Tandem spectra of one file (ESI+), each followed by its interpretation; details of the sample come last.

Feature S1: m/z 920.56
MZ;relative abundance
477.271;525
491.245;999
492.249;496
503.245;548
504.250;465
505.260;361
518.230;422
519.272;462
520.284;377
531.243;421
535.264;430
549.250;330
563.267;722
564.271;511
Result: No annotation. RT = 616 s

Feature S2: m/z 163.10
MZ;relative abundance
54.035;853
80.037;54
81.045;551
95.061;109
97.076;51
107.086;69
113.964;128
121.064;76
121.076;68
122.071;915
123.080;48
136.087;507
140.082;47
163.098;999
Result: Low-mass fragments fit 123.080 C8H11O+, 107.086 C8H11+, 95.061 C5H7N2+, 81.045 C4H5N2+. RT = 617 s

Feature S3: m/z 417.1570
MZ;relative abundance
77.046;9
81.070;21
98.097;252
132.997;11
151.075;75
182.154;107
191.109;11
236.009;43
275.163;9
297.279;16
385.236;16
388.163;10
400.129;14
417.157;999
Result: Low-mass fragments fit 98.097 C6H12N+, 81.070 C6H9+. RT = 618 s

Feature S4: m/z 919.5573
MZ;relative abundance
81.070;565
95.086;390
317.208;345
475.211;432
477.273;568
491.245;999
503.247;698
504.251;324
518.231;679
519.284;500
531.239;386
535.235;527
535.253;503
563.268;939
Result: Low-mass fragments fit 95.086 C7H11+, 81.070 C6H9+. RT = 618 s

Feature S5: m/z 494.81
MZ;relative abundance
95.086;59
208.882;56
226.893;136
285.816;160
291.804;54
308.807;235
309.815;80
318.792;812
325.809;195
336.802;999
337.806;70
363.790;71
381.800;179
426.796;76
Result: Likely inorganic or metal-containing ion. (p = 0.80). RT = 619 s

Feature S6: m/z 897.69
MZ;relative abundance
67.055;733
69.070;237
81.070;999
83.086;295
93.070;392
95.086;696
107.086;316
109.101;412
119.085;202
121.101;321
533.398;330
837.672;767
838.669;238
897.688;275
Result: Low-mass fragments fit 119.085 C9H11+, 109.101 C8H13+, 107.086 C8H11+, 95.086 C7H11+, 93.070 C7H9+, 83.086 C6H11+, 81.070 C6H9+, 69.070 C5H9+, 67.055 C5H7+. RT = 619 s

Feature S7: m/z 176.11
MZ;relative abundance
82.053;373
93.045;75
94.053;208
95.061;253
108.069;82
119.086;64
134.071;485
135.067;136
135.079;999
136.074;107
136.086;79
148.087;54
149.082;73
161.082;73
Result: Not annotated. RT = 620 s

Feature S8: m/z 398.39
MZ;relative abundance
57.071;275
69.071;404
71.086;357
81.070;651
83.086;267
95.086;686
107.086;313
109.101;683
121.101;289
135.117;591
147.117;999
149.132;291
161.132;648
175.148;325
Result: Low-mass fragments fit 161.132 C12H17+, 149.132 C11H17+, 147.117 C11H15+, 109.101 C8H13+, 107.086 C8H11+, 95.086 C7H11+, 83.086 C6H11+, 81.070 C6H9+, 71.086 C5H11+, 69.071 C5H9+. RT = 621 s

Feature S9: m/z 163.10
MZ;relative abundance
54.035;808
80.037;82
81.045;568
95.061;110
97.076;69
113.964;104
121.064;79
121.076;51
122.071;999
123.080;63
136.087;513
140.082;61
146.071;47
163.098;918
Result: Low-mass fragments fit 122.071 C6H8N3+, 95.061 C5H7N2+, 81.045 C4H5N2+. RT = 621 s

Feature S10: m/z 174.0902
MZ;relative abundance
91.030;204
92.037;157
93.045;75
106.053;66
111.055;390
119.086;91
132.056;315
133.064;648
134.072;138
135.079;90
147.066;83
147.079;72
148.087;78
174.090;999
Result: Low-mass fragments fit 147.066 C7H7N4+, 134.072 C7H8N3+, 132.056 C7H6N3+, 119.086 C9H11+. RT = 621 s

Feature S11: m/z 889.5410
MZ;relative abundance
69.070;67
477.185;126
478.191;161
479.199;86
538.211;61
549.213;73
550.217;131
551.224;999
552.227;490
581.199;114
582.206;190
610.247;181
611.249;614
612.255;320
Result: Low-mass fragments fit 69.070 C5H9+. RT = 622 s

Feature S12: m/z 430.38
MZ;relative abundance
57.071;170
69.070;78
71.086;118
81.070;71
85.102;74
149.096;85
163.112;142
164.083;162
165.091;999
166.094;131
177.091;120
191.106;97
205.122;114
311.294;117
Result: Low-mass fragments fit 163.112 C11H15O+, 149.096 C10H13O+, 85.102 C6H13+, 81.070 C6H9+, 71.086 C5H11+, 69.070 C5H9+. RT = 623 s

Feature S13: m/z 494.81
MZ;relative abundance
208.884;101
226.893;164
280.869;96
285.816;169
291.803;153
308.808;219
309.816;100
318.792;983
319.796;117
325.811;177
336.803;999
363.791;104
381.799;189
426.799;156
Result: Likely inorganic or metal-containing ion. (p = 0.80). RT = 623 s

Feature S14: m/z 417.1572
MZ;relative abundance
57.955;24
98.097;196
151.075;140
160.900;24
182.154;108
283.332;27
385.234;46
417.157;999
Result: Low-mass fragments fit 98.097 C6H12N+. RT = 623 s

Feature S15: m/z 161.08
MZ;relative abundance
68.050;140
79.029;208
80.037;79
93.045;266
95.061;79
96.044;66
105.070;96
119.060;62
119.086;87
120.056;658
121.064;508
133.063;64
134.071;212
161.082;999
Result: Low-mass fragments fit 96.044 C5H6NO+, 95.061 C5H7N2+, 93.045 C5H5N2+, 79.029 C4H3N2+, 68.050 C4H6N+. RT = 623 s

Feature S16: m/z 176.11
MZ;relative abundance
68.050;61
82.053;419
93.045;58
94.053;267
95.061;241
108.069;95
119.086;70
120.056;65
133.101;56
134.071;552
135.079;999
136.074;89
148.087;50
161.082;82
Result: Unknown. RT = 623 s

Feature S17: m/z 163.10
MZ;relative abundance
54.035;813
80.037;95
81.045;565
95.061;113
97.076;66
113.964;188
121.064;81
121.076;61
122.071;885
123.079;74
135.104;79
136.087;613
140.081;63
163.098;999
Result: Low-mass fragments fit 121.076 C7H9N2+, 95.061 C5H7N2+, 81.045 C4H5N2+. RT = 624 s

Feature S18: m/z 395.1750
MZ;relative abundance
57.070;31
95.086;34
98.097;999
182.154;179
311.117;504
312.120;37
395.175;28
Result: Low-mass fragments fit 98.097 C6H12N+. RT = 625 s

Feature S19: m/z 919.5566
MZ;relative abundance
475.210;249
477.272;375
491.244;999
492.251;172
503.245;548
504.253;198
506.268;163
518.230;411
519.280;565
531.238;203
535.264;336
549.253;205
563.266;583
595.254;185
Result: No confident match or formula. RT = 625 s

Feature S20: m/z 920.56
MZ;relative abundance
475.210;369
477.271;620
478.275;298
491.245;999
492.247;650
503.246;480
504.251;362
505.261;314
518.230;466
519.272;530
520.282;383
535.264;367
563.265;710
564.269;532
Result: Tentative composition C55H75N4O8+. The selected precursor is its M+1 isotope peak. (p = 0.70). RT = 625 s

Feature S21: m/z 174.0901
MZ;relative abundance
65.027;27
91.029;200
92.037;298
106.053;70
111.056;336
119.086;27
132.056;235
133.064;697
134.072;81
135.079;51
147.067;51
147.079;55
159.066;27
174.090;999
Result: Low-mass fragments fit 147.067 C7H7N4+, 132.056 C7H6N3+. RT = 626 s

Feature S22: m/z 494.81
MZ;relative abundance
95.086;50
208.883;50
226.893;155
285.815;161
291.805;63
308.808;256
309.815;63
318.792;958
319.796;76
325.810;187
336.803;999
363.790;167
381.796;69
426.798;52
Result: Likely inorganic or metal-containing ion. (p = 0.80). RT = 626 s

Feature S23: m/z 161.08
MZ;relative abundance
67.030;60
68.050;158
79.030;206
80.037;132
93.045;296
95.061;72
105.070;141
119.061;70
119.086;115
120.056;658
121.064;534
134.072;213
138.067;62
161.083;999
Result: Low-mass fragments fit 95.061 C5H7N2+, 93.045 C5H5N2+, 79.030 C4H3N2+. RT = 627 s

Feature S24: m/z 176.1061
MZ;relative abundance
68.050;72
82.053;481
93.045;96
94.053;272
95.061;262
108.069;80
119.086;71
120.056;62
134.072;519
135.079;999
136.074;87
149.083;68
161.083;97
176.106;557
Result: Low-mass fragments fit 161.083 C8H9N4+, 149.083 C7H9N4+, 134.072 C7H8N3+, 120.056 C6H6N3+, 119.086 C9H11+. RT = 627 s

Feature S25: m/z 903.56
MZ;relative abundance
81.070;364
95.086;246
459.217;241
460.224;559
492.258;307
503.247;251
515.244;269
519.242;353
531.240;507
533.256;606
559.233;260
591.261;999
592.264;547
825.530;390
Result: Low-mass fragments fit 95.086 C7H11+, 81.070 C6H9+. RT = 627 s

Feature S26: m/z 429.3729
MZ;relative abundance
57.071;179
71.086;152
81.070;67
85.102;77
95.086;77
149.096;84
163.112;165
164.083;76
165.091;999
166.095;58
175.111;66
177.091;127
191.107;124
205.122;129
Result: Low-mass fragments fit 163.112 C11H15O+, 149.096 C10H13O+, 95.086 C7H11+, 85.102 C6H13+, 81.070 C6H9+, 71.086 C5H11+. RT = 628 s

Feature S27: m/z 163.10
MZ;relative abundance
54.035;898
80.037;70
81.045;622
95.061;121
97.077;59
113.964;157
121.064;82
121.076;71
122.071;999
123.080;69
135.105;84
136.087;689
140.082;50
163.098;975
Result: Low-mass fragments fit 121.076 C7H9N2+, 95.061 C5H7N2+, 81.045 C4H5N2+. RT = 628 s

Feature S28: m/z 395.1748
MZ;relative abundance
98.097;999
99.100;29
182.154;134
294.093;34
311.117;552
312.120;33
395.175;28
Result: Low-mass fragments fit 98.097 C6H12N+. RT = 628 s

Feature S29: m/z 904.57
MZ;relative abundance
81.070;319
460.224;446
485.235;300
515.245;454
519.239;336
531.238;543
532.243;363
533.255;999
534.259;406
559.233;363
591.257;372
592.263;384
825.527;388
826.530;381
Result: C55H75N4O7+; most likely C55H74N4O7 as [M+H]+. No structure assigned. The selected precursor is its M+1 isotope peak. (p = 0.75). RT = 629 s

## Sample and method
Species: Euphorbiaceae
Mass spectrometer: Q-Exactive Plus
Study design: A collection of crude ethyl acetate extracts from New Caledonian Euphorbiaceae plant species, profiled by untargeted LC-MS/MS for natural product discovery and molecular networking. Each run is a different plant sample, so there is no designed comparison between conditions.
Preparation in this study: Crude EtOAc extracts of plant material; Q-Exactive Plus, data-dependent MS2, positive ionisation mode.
Run details: extract: ethyl acetate; setting: New Caledonia; material: plant crude extract; method: Q-Exactive Plus, ddMS2, positive mode
Dataset: New Caledonian Euphorbiaceae part1
